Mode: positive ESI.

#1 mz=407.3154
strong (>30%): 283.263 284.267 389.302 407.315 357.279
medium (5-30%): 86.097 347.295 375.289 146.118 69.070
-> Precursor loses C2H4O2 to 347.295. Fragments with one fitting formula: 146.118 C7H16NO2+, 86.097 C5H12N+, 69.070 C5H9+. It comes off at 5.8 min.

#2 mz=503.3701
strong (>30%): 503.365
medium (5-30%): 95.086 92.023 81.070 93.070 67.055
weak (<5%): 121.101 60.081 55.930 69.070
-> Fragments with one fitting formula: 121.101 C9H13+, 95.086 C7H11+, 93.070 C7H9+, 81.070 C6H9+, 69.070 C5H9+, 67.055 C5H7+, 60.081 C3H10N+. It comes off at 5.8 min.

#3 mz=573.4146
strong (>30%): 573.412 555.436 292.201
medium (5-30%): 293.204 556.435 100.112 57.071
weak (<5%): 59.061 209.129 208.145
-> Fragments with one fitting formula: 100.112 C6H14N+, 59.061 C2H7N2+, 57.071 C4H9+. It comes off at 5.8 min.

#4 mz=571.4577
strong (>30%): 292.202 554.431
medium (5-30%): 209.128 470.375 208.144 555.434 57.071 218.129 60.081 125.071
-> Best ion formula, uncertain: C34H59N4O3+. It comes off at 5.9 min.

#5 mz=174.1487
strong (>30%): 98.097 [C6H12N+ (loss of C3H8O2)] 156.138 [C9H18NO+ (loss of H2O)] 88.022 130.032
medium (5-30%): 58.066 [C3H8N+] 114.952
weak (<5%): 132.081 150.975 157.141
-> The ion is C9H20NO2+. (p = 1.00). It comes off at 5.9 min.
Candidates for C9H21NO3 [M+H-H2O]+, with the chance of each: Triisopropanolamine, CC(O)CN(CC(C)O)CC(C)O: 0.30 | other: 0.70

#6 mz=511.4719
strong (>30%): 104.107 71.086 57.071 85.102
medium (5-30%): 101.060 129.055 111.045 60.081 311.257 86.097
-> Fragments with one fitting formula: 129.055 C6H9O3+, 111.045 C6H7O2+, 104.107 C5H14NO+, 101.060 C5H9O2+, 86.097 C5H12N+, 85.102 C6H13+, 71.086 C5H11+, 60.081 C3H10N+. It comes off at 5.9 min.

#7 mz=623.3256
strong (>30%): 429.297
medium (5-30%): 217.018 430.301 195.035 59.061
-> Formula candidates: C32H41F2N8O3+, score 0.84. If right, neutral C32H40F2N8O3, [M+H]+. If C32H41F2N8O3+: assigned ions: 217.018 C6H3F2N4O3+, 59.061 C2H7N2+. It comes off at 5.9 min.

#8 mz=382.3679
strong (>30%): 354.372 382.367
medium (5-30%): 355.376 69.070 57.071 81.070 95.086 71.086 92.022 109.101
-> Fragments with one fitting formula: 109.101 C8H13+, 95.086 C7H11+, 81.070 C6H9+, 71.086 C5H11+, 69.070 C5H9+, 57.071 C4H9+. It comes off at 5.9 min.

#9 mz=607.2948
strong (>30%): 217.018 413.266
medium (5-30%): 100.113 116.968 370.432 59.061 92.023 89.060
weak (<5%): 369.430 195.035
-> Fragments with one fitting formula: 100.113 C6H14N+, 89.060 C4H9O2+. It comes off at 5.9 min.

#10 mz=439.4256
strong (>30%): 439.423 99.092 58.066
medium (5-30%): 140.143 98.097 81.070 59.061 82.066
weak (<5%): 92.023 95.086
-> Fragments with one fitting formula: 140.143 C9H18N+, 99.092 C5H11N2+, 98.097 C6H12N+, 82.066 C5H8N+, 81.070 C6H9+, 59.061 C2H7N2+. It comes off at 5.9 min.

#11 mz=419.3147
strong (>30%): 71.086 [C5H11+] 149.023 [C8H5O3+] 85.102 [C6H13+] 57.071 [C4H9+]
medium (5-30%): 92.019 109.101 [C8H13+] 95.086 [C7H11+] 81.070 [C6H9+]
weak (<5%): 67.055 [C5H7+] 416.200
-> C26H43O4+; most likely C26H42O4 as [M+H]+. No structure assigned. Likely class: Benzene and substituted derivatives. (p = 0.96). It comes off at 5.9 min.
Candidates for C26H42O4 [M+H]+, with the chance of each: Diisononyl phthalate, CC(C)CCCCCCOC(=O)c1ccccc1C(=O)OCCCCCCC(C)C: 0.30 | Bis(3,5,5-trimethylhexyl) phthalate, CC(CCOC(=O)c1ccccc1C(=O)OCCC(C)CC(C)(C)C)CC(C)(C)C: 0.05 | bis(2,4-dimethylheptyl) benzene-1,2-dicarboxylate, CCCC(C)CC(C)COC(=O)c1ccccc1C(=O)OCC(C)CC(C)CCC: 0.03 | other: 0.62

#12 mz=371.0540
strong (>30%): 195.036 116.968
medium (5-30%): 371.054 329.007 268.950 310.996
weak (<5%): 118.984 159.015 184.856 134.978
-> Likely metal adduct ion. (p = 0.78). It comes off at 5.9 min.

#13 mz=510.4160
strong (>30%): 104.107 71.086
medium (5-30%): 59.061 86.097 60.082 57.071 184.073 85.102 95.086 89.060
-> Formula candidates: C30H56NO5+, score 0.56. If C30H56NO5+: fragments: 104.107 C5H14NO+, 95.086 C7H11+, 86.097 C5H12N+, 85.102 C6H13+, 71.086 C5H11+, 60.082 C3H10N+, 57.071 C4H9+. It comes off at 5.9 min.

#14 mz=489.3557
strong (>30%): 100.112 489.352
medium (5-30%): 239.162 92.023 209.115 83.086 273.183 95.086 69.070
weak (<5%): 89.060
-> Fragments with one fitting formula: 100.112 C6H14N+, 95.086 C7H11+, 83.086 C6H11+, 69.070 C5H9+. It comes off at 5.9 min.

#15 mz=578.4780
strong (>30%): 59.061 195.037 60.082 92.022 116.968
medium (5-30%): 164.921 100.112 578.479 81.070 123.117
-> Fragments with one fitting formula: 123.117 C9H15+, 100.112 C6H14N+, 81.070 C6H9+. It comes off at 6.0 min.

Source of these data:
Organism: Homo sapiens
Instrument: Q-Exactive MS
Study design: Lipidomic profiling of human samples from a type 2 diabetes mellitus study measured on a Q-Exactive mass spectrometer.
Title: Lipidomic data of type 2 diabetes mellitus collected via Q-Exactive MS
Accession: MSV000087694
